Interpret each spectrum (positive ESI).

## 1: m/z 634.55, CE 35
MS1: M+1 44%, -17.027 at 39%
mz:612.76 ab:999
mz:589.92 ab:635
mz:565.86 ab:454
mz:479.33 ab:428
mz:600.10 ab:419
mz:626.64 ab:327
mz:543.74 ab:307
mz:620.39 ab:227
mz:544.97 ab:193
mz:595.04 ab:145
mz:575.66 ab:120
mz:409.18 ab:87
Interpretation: Reads as inorganic or metal-containing ion. Retention 5.1 min.

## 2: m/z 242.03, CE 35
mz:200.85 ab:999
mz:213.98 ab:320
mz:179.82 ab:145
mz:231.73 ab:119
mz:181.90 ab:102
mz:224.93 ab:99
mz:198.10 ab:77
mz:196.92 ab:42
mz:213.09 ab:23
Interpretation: Reads as inorganic or metal-containing ion. Retention 5.2 min.

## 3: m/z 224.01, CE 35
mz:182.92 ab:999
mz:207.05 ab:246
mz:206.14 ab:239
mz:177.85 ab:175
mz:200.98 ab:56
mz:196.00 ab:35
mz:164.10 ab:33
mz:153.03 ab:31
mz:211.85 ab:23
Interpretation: Reads as inorganic or metal-containing ion. A better scan would help confirm this. Retention 5.5 min.

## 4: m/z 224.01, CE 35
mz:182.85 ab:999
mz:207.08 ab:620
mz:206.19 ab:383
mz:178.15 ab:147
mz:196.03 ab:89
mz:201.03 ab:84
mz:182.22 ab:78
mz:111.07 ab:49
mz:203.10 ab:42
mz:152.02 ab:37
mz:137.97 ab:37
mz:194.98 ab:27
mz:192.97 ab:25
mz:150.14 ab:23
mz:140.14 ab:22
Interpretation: Reads as inorganic or metal-containing ion. A better scan would help confirm this. Retention 5.7 min.

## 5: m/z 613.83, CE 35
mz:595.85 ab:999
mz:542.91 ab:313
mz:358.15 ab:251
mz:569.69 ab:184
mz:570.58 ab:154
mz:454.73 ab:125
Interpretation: Reads as inorganic or metal-containing ion. Retention 5.8 min.

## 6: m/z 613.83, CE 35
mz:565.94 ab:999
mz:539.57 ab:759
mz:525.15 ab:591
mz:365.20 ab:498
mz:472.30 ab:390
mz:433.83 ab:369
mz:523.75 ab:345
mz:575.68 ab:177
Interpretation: Reads as inorganic or metal-containing ion. Retention 6.1 min.

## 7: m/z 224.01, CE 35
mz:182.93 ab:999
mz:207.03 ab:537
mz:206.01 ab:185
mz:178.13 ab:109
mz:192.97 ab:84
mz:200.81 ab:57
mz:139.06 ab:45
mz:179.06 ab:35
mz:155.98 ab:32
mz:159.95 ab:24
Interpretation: Reads as inorganic or metal-containing ion. A better scan would help confirm this. Retention 6.8 min.

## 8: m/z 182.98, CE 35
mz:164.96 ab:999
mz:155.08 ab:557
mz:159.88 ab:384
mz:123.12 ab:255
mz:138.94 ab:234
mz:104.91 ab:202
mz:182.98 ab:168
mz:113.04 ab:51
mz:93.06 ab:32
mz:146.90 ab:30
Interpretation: Reads as inorganic or metal-containing ion. Retention 6.9 min.

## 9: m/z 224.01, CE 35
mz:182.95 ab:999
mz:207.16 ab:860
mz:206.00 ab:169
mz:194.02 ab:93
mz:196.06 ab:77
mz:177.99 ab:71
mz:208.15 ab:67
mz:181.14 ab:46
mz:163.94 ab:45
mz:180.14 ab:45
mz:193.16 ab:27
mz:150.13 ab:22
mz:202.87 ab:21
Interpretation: Reads as inorganic or metal-containing ion. A better scan would help confirm this. Retention 7.1 min.

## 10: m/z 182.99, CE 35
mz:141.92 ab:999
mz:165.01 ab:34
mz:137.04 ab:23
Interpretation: Reads as inorganic or metal-containing ion. Retention 7.4 min.

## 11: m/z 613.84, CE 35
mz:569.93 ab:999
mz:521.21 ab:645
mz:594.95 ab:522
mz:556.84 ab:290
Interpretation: Reads as inorganic or metal-containing ion. Retention 7.6 min.

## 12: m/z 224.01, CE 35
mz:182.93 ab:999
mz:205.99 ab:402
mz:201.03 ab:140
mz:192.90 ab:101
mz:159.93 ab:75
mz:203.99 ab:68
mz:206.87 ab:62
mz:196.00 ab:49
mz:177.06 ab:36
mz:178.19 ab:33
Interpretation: Reads as inorganic or metal-containing ion. A better scan would help confirm this. Retention 7.7 min.

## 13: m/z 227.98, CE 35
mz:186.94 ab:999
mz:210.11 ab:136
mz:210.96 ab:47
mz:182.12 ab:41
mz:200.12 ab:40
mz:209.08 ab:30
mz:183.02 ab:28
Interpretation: Reads as inorganic or metal-containing ion. A better scan would help confirm this. Retention 7.8 min.

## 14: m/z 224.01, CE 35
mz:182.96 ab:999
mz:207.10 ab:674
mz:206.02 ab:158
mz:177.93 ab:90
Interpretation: Reads as inorganic or metal-containing ion. A better scan would help confirm this. Retention 7.8 min.

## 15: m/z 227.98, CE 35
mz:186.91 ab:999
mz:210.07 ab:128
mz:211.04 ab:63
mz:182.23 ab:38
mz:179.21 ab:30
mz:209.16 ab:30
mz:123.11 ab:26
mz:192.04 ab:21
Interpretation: Reads as inorganic or metal-containing ion. Retention 8.1 min.

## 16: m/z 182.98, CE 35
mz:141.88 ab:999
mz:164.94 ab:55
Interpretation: Reads as inorganic or metal-containing ion. Retention 8.1 min.

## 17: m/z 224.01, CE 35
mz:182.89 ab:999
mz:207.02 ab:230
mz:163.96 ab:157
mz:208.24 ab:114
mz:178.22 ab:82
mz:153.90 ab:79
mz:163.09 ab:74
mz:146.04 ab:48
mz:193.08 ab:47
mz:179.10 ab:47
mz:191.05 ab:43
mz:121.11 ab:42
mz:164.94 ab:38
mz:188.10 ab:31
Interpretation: Reads as inorganic or metal-containing ion. A better scan would help confirm this. Retention 8.2 min.

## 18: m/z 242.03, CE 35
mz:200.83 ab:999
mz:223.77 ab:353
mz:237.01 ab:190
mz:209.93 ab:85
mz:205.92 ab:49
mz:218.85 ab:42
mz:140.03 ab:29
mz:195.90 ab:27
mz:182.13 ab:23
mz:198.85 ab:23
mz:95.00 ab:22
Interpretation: Reads as inorganic or metal-containing ion. Retention 8.2 min.

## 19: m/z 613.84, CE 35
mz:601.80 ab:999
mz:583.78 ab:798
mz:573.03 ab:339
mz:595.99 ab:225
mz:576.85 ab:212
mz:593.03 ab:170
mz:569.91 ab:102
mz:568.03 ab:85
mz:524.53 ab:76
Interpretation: Reads as inorganic or metal-containing ion. Retention 8.2 min.

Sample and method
Listed for the study as a whole: food metagenome, blank sample
MS platform: LTQ-FT (Thermo Fisher Scientific)
Sample: food: Bread; organism: food metagenome
Title: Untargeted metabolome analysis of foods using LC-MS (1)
